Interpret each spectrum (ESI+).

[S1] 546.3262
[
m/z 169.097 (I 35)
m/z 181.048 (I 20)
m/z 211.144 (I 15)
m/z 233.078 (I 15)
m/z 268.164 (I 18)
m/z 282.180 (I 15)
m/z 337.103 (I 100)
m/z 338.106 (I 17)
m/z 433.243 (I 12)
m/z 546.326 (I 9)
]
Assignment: Tentatively CCC(C)C(N)C(=O)N1CCCC1C(=O)NC(C)C(=O)NC(C(=O)NC(Cc1ccccc1)C(=O)O)C(C)C or a related isomer (C28H43N5O6, [M+H]+). (p = 0.51). Retention 3.8 min.
Chance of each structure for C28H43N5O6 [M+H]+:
- CCC(C)C(N)C(=O)N1CCCC1C(=O)NC(C)C(=O)NC(C(=O)NC(Cc1ccccc1)C(=O)O)C(C)C 24%
- CC(C)CC(N)C(=O)N1CCCC1C(=O)NC(C)C(=O)NC(C(=O)NC(Cc1ccccc1)C(=O)O)C(C)C (in silico) 4%
- something else 72%
Peak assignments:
- 169.097 C8H13N2O2+
- 211.144 C11H19N2O2+
- 233.078 C8H13N2O6+
- 433.243 C22H33N4O5+
- 546.326 C28H44N5O6+ precursor

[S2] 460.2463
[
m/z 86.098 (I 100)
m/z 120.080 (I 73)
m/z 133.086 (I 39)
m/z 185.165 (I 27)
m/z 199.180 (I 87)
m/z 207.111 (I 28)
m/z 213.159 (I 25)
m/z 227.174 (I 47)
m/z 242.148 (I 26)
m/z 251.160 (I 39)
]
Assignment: Low-mass fragments fit 86.098 C5H12N+. Ranked ion formulas (unconfirmed): C21H38N3O6S+ (100% of fragment height). Retention 3.8 min.

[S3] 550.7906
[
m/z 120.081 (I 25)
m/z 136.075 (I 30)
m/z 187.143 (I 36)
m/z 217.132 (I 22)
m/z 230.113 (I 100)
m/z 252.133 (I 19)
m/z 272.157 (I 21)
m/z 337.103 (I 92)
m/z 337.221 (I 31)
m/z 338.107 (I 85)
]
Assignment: No confident match or formula. Retention 3.9 min.

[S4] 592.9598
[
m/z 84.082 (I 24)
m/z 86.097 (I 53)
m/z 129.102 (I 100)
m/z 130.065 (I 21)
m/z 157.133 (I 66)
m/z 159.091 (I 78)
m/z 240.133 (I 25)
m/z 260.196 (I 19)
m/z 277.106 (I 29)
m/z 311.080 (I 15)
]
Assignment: Low-mass fragments fit 86.097 C5H12N+, 84.082 C5H10N+. Retention 3.9 min.

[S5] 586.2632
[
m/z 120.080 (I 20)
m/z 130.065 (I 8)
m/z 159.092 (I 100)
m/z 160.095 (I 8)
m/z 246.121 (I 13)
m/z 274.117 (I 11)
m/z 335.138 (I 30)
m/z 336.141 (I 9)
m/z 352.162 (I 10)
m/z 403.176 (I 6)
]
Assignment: C32H36N5O6+; most likely C32H35N5O6 as [M+H]+. No structure assigned. Class: Polypeptides. (p = 0.89). Retention 4.2 min.
Peak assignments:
- 120.080 C8H10N+
- 130.065 C9H8N+
- 159.092 C10H11N2+
- 403.176 C23H23N4O3+

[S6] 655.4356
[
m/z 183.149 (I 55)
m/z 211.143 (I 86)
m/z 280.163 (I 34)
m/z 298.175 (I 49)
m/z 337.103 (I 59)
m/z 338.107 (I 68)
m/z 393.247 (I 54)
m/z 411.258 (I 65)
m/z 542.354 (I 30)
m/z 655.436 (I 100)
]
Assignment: C32H59N6O8+; most likely C32H58N6O8 as [M+H]+. No structure assigned. This scan alone may not settle the call. (p = 0.91). Retention 4.2 min.
Peak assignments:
- 183.149 C10H19N2O+
- 211.143 C11H19N2O2+
- 655.436 C32H59N6O8+ precursor

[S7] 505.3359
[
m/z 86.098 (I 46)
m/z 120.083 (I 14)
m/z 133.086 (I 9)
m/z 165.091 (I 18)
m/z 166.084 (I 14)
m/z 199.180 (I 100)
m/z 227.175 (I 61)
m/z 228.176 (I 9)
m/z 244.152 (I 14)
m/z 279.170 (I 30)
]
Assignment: Tentatively CC(C)CC(N)C(=O)NC(CC(C)C)C(=O)NC(CC(C)C)C(=O)NC(Cc1ccccc1)C(=O)O or a related isomer (C27H44N4O5, [M+H]+). (p = 0.52). Retention 4.3 min.
Chance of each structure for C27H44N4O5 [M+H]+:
- CC(C)CC(N)C(=O)NC(CC(C)C)C(=O)NC(CC(C)C)C(=O)NC(Cc1ccccc1)C(=O)O 15%
- CCC(C)C(N)C(=O)NC(C(=O)NC(C(=O)NC(Cc1ccccc1)C(=O)O)C(C)CC)C(C)CC 6%
- something else 79%
Peak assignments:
- 86.098 C5H12N+
- 165.091 C10H13O2+
- 199.180 C11H23N2O+
- 227.175 C12H23N2O2+
- 244.152 C12H22NO4+

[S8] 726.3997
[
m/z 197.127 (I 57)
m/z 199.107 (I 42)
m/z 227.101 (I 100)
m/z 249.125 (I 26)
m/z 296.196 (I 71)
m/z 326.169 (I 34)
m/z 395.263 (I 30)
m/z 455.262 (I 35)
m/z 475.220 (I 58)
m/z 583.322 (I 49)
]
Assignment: Unknown. Retention 4.5 min.

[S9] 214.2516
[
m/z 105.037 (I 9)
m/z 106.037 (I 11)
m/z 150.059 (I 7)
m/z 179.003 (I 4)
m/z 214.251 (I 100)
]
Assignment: The ion is C14H32N+. This scan alone may not settle the call. Retention 5.7 min.

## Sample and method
Source: Homo sapiens
Acquired on: maXis
Preparation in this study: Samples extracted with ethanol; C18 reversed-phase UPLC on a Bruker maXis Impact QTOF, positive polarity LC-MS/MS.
Clinical group: healthy late preterm infant
Material: oral cavity swab
Method: C18 RP-UPLC maXis Impact positive mode
